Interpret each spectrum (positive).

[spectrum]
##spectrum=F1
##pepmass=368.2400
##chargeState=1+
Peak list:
81.070 (30) [C6H9+]
93.070 (24) [C7H9+]
95.086 (32) [C7H11+]
105.070 (28) [C8H9+]
107.086 (37) [C8H11+]
109.101 (29) [C8H13+]
119.086 (25) [C9H11+]
121.101 (26) [C9H13+]
133.101 (27) [C10H13+]
145.101 (28) [C11H13+]
147.117 (66) [C11H15+]
159.117 (27) [C12H15+]
247.170 (23) [C16H23O2+]
269.190 (63)
287.200 (54)
297.221 (28)
315.232 (85)
333.206 (72)
333.243 (65)
349.239 (39)
351.256 (100)
352.257 (28)
Annotation: Best ion formula, uncertain: C18H35NNaO5+. Another ion of the same compound would help confirm this. Eluted at 3.7 min.

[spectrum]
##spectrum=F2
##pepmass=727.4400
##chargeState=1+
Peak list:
317.211 (3)
357.204 (12)
358.208 (3)
375.215 (100) [C20H32NaO5+]
376.218 (26)
Annotation: Best ion formula, uncertain: C40H64NaO10+. Eluted at 3.9 min.

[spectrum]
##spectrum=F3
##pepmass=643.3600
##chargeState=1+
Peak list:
159.081 (11) [C11H11O+]
180.102 (8)
185.096 (36) [C13H13O+]
186.100 (4)
203.107 (17) [C13H15O2+]
267.174 (15) [C19H23O+]
269.190 (4)
285.148 (8) [C18H21O3+]
303.170 (4)
313.179 (100) [C20H25O3+]
314.183 (20)
331.190 (98) [C20H27O4+]
332.194 (18)
Annotation: Best ion formula, uncertain: C40H51O7+. Another ion of the same compound would help confirm this. Eluted at 4.0 min.

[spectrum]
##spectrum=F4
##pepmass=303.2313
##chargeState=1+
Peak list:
81.070 (13) [C6H9+]
93.070 (10) [C7H9+]
95.086 (16) [C7H11+]
107.086 (12) [C8H11+]
109.101 (19) [C8H13+]
121.101 (14) [C9H13+]
123.117 (26) [C9H15+]
133.101 (14) [C10H13+]
137.060 (16) [C8H9O2+]
147.117 (15) [C11H15+]
149.096 (23) [C10H13O+]
159.117 (10) [C12H15+]
173.133 (9) [C13H17+]
175.112 (12) [C12H15O+]
180.102 (34)
255.211 (26) [C19H27+]
256.215 (10)
257.190 (15) [C18H25O+]
273.222 (12) [C19H29O+]
285.185 (12)
285.221 (16) [C20H29O+]
303.232 (100) [precursor]
Annotation: Ion formula C20H31O2+; adduct and structure open. Eluted at 4.2 min.

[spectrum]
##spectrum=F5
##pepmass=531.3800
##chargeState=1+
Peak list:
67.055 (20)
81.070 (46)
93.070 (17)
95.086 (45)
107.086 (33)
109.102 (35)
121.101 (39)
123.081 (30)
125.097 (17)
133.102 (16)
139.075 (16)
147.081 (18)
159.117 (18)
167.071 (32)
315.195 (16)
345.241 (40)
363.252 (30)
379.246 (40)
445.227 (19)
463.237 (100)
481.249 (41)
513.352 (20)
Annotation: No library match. No confident formula. Small ions: 159.117 C12H15+, 133.102 C10H13+, 125.097 C8H13O+, 121.101 C9H13+, 109.102 C8H13+, 107.086 C8H11+, 95.086 C7H11+, 93.070 C7H9+, 81.070 C6H9+, 67.055 C5H7+. Eluted at 4.3 min.

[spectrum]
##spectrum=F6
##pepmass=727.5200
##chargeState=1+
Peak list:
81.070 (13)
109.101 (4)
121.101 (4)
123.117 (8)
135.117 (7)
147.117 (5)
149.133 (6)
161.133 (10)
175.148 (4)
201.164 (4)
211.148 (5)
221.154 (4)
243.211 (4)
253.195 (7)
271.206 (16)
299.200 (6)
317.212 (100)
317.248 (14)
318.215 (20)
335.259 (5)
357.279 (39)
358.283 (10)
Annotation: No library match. No confident formula. Small ions: 161.133 C12H17+, 149.133 C11H17+, 135.117 C10H15+, 123.117 C9H15+, 81.070 C6H9+. Eluted at 4.5 min.

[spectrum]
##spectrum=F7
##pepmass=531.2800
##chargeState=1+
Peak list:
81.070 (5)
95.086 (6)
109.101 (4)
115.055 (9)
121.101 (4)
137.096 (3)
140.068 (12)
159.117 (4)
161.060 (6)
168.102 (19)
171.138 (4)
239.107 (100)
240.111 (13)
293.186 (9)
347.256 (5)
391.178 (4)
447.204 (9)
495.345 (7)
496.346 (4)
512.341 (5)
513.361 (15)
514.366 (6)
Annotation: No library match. No confident formula. Small ions: 115.055 C9H7+, 95.086 C7H11+. Eluted at 4.7 min.

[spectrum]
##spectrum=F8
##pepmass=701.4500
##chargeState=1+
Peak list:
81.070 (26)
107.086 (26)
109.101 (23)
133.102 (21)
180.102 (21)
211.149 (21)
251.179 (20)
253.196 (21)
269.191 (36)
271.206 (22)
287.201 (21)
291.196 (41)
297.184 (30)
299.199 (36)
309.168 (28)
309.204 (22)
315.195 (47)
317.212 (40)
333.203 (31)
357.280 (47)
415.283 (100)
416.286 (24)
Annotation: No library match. No confident formula. Small ions: 133.102 C10H13+, 109.101 C8H13+, 107.086 C8H11+, 81.070 C6H9+. Eluted at 4.9 min.

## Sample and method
Organism: Rattus norvegicus
MS platform: Q Exactive
Run details: material: feces
Data set: ONR RatStudy
